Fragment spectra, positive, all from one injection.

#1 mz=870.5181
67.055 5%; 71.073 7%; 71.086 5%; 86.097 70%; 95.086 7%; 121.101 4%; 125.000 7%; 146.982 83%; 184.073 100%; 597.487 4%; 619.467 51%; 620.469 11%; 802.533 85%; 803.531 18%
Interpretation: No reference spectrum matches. Formula: undetermined. Low-mass fragments fit 95.086 C7H11+, 86.097 C5H12N+, 71.086 C5H11+. tR 717 s.

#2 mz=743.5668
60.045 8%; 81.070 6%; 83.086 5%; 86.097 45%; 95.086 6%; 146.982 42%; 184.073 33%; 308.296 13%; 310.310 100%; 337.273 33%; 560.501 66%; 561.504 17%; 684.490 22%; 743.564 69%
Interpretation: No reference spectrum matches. Formula: undetermined. Low-mass fragments fit 95.086 C7H11+, 86.097 C5H12N+, 83.086 C6H11+, 81.070 C6H9+. tR 719 s.

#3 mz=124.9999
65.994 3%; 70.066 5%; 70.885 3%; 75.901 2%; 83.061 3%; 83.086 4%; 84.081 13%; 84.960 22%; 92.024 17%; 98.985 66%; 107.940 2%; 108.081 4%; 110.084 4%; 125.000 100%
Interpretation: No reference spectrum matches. Formula: undetermined. tR 739 s.

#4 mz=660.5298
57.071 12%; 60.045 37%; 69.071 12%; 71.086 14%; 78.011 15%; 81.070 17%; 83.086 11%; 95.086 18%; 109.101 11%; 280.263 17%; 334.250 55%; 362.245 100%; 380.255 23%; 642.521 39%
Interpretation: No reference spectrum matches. Formula candidates: C39H70N3O5+, score 0.73. If right, neutral C39H69N3O5, [M+H]+. Under C39H70N3O5+: assigned ions: 642.521 C39H68N3O4+, 380.255 C20H34N3O4+, 362.245 C20H32N3O3+, 334.250 C19H32N3O2+, 109.101 C8H13+, 95.086 C7H11+, 83.086 C6H11+, 81.070 C6H9+, 71.086 C5H11+, 69.071 C5H9+, 60.045 C2H6NO+, 57.071 C4H9+. Neutral losses: H2O to 642.521. tR 945 s.

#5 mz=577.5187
57.071 25% <C4H9+>; 67.055 20% <C5H7+>; 69.071 29% <C5H9+>; 71.086 28% <C5H11+>; 81.070 36% <C6H9+>; 83.086 25% <C6H11+>; 85.102 14% <C6H13+>; 95.086 42% <C7H11+>; 97.102 14% <C7H13+>; 109.101 16% <C8H13+>; 121.101 13% <C9H13+>; 135.117 10% <C10H15+>; 280.263 39%; 577.517 100% <C37H69O4+ (precursor)>
Interpretation: Ion formula probably C37H69O4+. tR 960 s.

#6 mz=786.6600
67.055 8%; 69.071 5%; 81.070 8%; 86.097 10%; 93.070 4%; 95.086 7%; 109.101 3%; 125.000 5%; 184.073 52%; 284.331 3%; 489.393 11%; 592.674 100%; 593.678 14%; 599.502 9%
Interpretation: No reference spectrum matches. Formula: undetermined. Low-mass fragments fit 95.086 C7H11+, 86.097 C5H12N+, 81.070 C6H9+, 67.055 C5H7+. tR 1014 s.

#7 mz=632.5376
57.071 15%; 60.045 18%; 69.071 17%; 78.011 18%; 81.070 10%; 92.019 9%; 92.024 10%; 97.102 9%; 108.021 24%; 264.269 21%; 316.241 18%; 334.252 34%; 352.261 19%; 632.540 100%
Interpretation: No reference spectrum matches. Formula candidates: C36H75NO5P+, score 0.17. Low-mass fragments fit 97.102 C7H13+, 92.024 C4H2N3+, 81.070 C6H9+. tR 1093 s.

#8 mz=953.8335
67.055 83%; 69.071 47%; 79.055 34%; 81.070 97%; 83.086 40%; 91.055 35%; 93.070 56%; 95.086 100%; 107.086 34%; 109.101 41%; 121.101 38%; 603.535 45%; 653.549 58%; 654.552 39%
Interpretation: Ion formula probably C61H110NO6+. tR 1121 s.

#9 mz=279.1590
57.071 11% <C4H9+>; 80.948 4%; 149.023 100% <C8H5O3+>; 150.026 2%; 167.034 5% <C8H7O4+>; 219.058 6%
Interpretation: Tentatively MEHP, CCCCC(CC)COC(=O)c1ccccc1C(=O)O or a related isomer (C16H22O4, [M+H]+). tR 1469 s.
Candidates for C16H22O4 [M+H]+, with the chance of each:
MEHP, CCCCC(CC)COC(=O)c1ccccc1C(=O)O, p=33%
Octyl hydrogen phthalate, CCCCCCCCOC(=O)c1ccccc1C(=O)O, p=4%
something else, p=63%

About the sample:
Sample origin: Homo sapiens
Instrument: Q-Exactive MS
Study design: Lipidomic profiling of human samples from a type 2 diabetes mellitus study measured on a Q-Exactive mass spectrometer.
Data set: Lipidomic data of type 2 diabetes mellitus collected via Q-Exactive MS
Keywords: metabolomics
